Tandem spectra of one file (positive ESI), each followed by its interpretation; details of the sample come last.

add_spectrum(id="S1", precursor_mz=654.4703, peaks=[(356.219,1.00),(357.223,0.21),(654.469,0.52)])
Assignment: Candidate ion formulas, none certain: C35H69KNO7+ (100% of fragment height). It comes off at 1238 s.

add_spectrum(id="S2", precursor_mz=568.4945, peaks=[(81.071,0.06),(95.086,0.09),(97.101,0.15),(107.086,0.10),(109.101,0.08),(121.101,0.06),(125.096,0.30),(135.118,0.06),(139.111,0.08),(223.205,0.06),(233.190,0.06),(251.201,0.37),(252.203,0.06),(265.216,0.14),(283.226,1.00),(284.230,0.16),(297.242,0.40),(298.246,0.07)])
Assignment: Best ion formula, uncertain: C34H66NO5+. It comes off at 1285 s.
Peaks:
- 297.242 = C18H33O3+
- 283.226 = C17H31O3+
- 265.216 = C17H29O2+
- 251.201 = C16H27O2+
- 233.190 = C16H25O+
- 223.205 = C15H27O+
- 139.111 = C9H15O+
- 135.118 = C10H15+
- 125.096 = C8H13O+
- 121.101 = C9H13+
- 109.101 = C8H13+
- 107.086 = C8H11+
- 97.101 = C7H13+
- 95.086 = C7H11+
- 81.071 = C6H9+

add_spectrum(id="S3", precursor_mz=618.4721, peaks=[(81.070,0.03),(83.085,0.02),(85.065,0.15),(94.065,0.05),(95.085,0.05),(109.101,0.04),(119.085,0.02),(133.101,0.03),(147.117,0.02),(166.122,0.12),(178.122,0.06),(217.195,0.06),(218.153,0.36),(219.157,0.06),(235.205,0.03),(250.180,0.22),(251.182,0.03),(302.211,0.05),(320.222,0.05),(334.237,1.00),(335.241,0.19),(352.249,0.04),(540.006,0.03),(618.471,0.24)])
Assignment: Low-mass fragments fit 94.065 C6H8N+, 85.065 C5H9O+. It comes off at 1216 s.

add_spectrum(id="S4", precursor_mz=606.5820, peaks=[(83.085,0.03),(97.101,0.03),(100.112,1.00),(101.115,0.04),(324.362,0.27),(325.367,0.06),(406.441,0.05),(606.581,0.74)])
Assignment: Best ion formula, uncertain: C39H76NO3+. (p = 0.63). It comes off at 1266 s.
Peaks:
- 606.581 = C39H76NO3+ (precursor)
- 406.441 = C28H56N+
- 324.362 = C22H46N+
- 100.112 = C6H14N+

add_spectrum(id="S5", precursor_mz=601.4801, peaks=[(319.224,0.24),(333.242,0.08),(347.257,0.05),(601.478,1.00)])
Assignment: Best ion formula, uncertain: C36H66NaO5+. Likely class: Glycerolipids. (p = 0.77). It comes off at 1353 s.
Peaks:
- 601.478 = C36H66NaO5+ (precursor)
- 347.257 = C22H35O3+
- 333.242 = C21H33O3+
- 319.224 = C18H32NaO3+

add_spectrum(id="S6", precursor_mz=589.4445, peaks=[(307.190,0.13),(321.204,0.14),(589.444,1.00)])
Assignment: Best ion formula, uncertain: C34H62NaO6+. (p = 0.76). It comes off at 1226 s.
Peaks:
- 589.444 = C34H62NaO6+ (precursor)
- 321.204 = C17H30NaO4+
- 307.190 = C18H27O4+

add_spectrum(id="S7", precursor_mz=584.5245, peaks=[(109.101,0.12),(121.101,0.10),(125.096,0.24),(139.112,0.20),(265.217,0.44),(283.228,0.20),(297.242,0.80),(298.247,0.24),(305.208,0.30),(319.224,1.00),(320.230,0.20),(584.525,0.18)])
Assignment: Best ion formula, uncertain: C35H70NO5+. (p = 0.63). It comes off at 1316 s.
Peaks:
- 584.525 = C35H70NO5+ (precursor)
- 297.242 = C18H33O3+
- 283.228 = C17H31O3+
- 265.217 = C17H29O2+
- 139.112 = C9H15O+
- 125.096 = C8H13O+
- 121.101 = C9H13+
- 109.101 = C8H13+

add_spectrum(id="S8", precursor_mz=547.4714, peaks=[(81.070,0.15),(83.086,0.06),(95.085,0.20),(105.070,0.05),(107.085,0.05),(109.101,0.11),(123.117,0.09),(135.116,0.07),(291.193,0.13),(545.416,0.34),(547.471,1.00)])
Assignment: Best ion formula, uncertain: C35H63O4+. (p = 0.67). It comes off at 1253 s.
Peaks:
- 547.471 = C35H63O4+ (precursor)
- 135.116 = C10H15+
- 123.117 = C9H15+
- 109.101 = C8H13+
- 107.085 = C8H11+
- 105.070 = C8H9+
- 95.085 = C7H11+
- 83.086 = C6H11+
- 81.070 = C6H9+

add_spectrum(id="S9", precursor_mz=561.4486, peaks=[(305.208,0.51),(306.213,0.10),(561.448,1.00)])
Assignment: Best ion formula, uncertain: C33H62NaO5+. It comes off at 1304 s.
Peaks:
- 561.448 = C33H62NaO5+ (precursor)
- 305.208 = C17H30NaO3+

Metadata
Organism or sample type: Pseudoalteromonas
MS platform: impact II
Extract: fresh (wet) material
Material: bacterial culture from coral isolate
